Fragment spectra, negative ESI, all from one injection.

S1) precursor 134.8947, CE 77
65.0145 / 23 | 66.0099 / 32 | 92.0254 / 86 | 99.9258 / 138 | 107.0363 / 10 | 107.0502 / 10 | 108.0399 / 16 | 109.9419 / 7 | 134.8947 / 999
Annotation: Unknown. The spectrum may be mixed. RT 3.5 min.

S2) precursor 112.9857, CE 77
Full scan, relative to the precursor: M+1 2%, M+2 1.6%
41.0033 / 58 | 68.9958 / 999 [CF3- loss of CO2] | 112.9854 / 114 [C2F3O2- (precursor)]
Annotation: [M-H]- of C2HF3O2, probably Trifluoroacetic acid, O=C(O)C(F)(F)F. Class: Carboxylic acids and derivatives. RT 3.5 min.
Chance of each structure for C2HF3O2 [M-H]-: Trifluoroacetic acid, O=C(O)C(F)(F)F (82%) | other (18%)

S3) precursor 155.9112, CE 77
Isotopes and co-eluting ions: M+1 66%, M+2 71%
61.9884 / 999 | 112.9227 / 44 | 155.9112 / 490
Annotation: Likely inorganic or metal-containing ion. A better scan would help confirm this. RT 3.5 min.

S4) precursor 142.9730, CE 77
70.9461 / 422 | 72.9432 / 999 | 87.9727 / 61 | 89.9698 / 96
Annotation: Likely inorganic or metal-containing ion. RT 3.5 min.

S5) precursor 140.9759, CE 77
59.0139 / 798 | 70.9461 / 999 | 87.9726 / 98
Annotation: Likely inorganic or metal-containing ion. RT 3.5 min.

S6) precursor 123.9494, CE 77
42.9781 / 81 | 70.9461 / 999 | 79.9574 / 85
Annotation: Likely inorganic or metal-containing ion. A better scan would help confirm this. RT 3.5 min.

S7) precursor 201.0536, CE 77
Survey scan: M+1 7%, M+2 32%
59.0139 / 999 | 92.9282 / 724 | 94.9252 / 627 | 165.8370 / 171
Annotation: Tentative composition C6H14ClO5-. Another ion of the same compound would help confirm this. Much of the strong signal is not assigned to this ion. RT 3.5 min.

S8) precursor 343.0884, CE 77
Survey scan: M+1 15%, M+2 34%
70.9462 / 205 | 72.9431 / 137 | 98.0248 / 386 [C4H4NO2-] | 109.0278 / 67 | 137.0719 / 66 [C7H9N2O-] | 143.0780 / 84 | 155.0415 / 71 [C4H12ClN2S-] | 229.1349 / 999 [C14H17N2O-] | 233.0933 / 382 [C12H13N2O3-] | 307.1125 / 320 [C15H19N2O3S- loss of HCl]
Annotation: [M+Cl]- of C15H20N2O3S, probably benzylpenilloic acid, CC1(C)SC(CNC(=O)Cc2ccccc2)NC1C(=O)O. Another ion of the same compound would help confirm this. RT 3.5 min.

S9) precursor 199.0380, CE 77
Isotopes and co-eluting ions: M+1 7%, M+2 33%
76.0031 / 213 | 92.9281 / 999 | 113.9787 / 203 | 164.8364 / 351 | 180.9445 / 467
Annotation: Likely inorganic or metal-containing ion. RT 3.5 min.

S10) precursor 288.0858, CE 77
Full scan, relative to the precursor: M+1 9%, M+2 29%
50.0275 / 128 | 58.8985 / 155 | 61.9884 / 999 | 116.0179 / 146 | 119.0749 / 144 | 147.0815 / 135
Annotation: Tentative formulas, best first: C9H19ClNO7- (35% of fragment height); C8H19NO8P- (47% of fragment height). RT 3.5 min.

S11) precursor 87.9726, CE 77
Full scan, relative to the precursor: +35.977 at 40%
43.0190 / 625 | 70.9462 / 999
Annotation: Likely inorganic or metal-containing ion. A better scan would help confirm this. RT 3.5 min.

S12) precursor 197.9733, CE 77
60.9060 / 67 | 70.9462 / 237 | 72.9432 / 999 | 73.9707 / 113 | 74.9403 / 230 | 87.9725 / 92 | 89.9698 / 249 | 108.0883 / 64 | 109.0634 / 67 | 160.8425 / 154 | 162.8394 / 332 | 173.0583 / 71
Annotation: Likely inorganic or metal-containing ion. RT 3.5 min.

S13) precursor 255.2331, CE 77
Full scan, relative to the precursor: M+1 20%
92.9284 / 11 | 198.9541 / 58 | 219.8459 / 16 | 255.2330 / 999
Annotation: Tentative composition C16H31O2-. RT 3.5 min.

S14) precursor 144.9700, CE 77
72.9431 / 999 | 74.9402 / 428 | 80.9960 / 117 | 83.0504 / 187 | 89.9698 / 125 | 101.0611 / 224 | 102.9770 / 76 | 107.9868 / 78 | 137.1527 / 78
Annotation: Likely inorganic or metal-containing ion. A better scan would help confirm this. RT 3.5 min.

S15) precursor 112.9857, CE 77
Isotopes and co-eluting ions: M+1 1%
68.9958 / 999 [CF3- loss of CO2] | 112.9856 / 150 [C2F3O2- (precursor)]
Annotation: [M-H]- of C2HF3O2, probably Trifluoroacetic acid, O=C(O)C(F)(F)F. Class: Carboxylic acids and derivatives. RT 3.5 min.
Chance of each structure for C2HF3O2 [M-H]-: Trifluoroacetic acid, O=C(O)C(F)(F)F (82%) | other (18%)

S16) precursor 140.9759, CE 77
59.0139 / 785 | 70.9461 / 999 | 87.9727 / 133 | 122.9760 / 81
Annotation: Likely inorganic or metal-containing ion. RT 3.6 min.

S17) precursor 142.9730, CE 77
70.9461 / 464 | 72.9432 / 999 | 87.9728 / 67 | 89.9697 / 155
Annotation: Likely inorganic or metal-containing ion. RT 3.6 min.

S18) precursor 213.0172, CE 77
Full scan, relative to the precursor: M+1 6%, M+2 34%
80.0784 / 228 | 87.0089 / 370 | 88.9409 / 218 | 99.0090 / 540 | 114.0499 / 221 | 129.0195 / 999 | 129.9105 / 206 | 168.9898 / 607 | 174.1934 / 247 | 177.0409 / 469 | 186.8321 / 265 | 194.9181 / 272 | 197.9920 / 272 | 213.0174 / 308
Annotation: Composition C6H10ClO6-; not identified further. A better scan would help confirm this. RT 3.6 min.

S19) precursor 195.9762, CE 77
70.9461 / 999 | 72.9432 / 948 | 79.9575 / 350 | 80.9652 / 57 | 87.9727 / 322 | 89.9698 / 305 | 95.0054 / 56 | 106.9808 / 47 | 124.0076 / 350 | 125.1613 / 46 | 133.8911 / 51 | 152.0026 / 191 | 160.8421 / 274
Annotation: Likely inorganic or metal-containing ion. RT 3.6 min.

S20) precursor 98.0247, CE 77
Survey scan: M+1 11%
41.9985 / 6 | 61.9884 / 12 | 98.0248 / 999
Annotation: Tentative composition C4H4NO2-. RT 3.6 min.

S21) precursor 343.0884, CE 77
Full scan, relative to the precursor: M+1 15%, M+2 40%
70.9463 / 42 | 72.9432 / 41 | 98.0248 / 422 [C4H4NO2-] | 115.0518 / 71 [C4H7N2O2-] | 137.0718 / 75 [C7H9N2O-] | 165.0752 / 45 [C10H13S-] | 229.1348 / 999 [C14H17N2O-] | 233.0932 / 366 [C12H13N2O3-] | 307.1125 / 359 [C15H19N2O3S- loss of HCl]
Annotation: [M+Cl]- of C15H20N2O3S, probably benzylpenilloic acid, CC1(C)SC(CNC(=O)Cc2ccccc2)NC1C(=O)O. Another ion of the same compound would help confirm this. RT 3.6 min.

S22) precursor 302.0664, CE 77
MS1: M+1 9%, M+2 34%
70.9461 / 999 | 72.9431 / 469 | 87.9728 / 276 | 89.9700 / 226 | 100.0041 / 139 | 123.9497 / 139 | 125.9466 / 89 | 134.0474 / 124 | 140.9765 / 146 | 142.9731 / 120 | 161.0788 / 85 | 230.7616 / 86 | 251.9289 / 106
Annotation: Likely inorganic or metal-containing ion. RT 3.6 min.

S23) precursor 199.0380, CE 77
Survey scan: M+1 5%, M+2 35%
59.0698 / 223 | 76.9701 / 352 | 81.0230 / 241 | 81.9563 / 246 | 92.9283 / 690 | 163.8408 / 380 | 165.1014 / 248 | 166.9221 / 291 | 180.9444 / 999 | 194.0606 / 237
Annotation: Likely inorganic or metal-containing ion. RT 3.6 min.

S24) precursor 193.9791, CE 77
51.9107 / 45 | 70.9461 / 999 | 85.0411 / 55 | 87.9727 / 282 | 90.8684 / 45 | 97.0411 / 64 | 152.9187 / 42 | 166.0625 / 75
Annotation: No annotation. RT 3.6 min.

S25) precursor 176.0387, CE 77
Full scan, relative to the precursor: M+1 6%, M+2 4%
98.0612 / 999 [C5H8NO- loss of CH2O2S] | 134.0474 / 56 | 176.0389 / 85 [C6H10NO3S- (precursor)]
Annotation: Likely formula C6H11NO3S ([M-H]-, ion C6H10NO3S-). Class: Carboxylic acids and derivatives. RT 3.6 min.

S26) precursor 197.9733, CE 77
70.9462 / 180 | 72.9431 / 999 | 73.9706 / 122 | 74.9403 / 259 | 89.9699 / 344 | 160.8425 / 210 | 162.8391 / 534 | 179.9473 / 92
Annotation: Likely inorganic or metal-containing ion. RT 3.6 min.

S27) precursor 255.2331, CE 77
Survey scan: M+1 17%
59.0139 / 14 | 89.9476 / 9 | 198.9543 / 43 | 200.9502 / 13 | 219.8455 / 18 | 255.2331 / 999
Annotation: Tentative composition C16H31O2-. A better scan would help confirm this. RT 3.6 min.

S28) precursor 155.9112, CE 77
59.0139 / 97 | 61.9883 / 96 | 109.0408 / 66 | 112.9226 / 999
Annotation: Likely inorganic or metal-containing ion. A better scan would help confirm this. RT 3.6 min.

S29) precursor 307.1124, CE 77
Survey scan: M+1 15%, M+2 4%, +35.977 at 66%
87.0499 / 174 | 98.0215 / 171 | 98.0248 / 852 [C4H4NO2-] | 115.0520 / 203 [C4H7N2O2-] | 229.1347 / 999 [C14H17N2O- loss of CH2O2S] | 251.8313 / 145
Annotation: [M-H]- of C15H20N2O3S, probably benzylpenilloic acid, CC1(C)SC(CNC(=O)Cc2ccccc2)NC1C(=O)O. A better scan would help confirm this. RT 3.6 min.
Chance of each structure for C15H20N2O3S [M-H]-: benzylpenilloic acid, CC1(C)SC(CNC(=O)Cc2ccccc2)NC1C(=O)O (73%) | other (27%)

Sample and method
Species: Mus musculus
Instrument: Thermo orbitrap exploris 240
Sample metadata: treatment: 13C-labelled BCAA (Leu, Ile, Val) tracer; material: differentiated brown adipocytes; time: 2 h; genotype: MBC knockout; Cell; chromatography: HILIC; ACQUITY UPLC BEH Amide (100 × 2.1mm, 1.7um)
Data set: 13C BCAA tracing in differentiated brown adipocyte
